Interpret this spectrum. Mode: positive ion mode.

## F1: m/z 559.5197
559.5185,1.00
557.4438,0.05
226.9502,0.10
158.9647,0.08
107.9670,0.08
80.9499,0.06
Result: Likely inorganic or metal-containing ion. Observed at 12.1 min.

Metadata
Organism: Acinonyx jubatus
Instrument: maXis
Extract: 50% methanol
Treatment: diet transition phase 2
Method: C18 UHPLC, maXis Q-TOF, positive mode
Material: feces
Study: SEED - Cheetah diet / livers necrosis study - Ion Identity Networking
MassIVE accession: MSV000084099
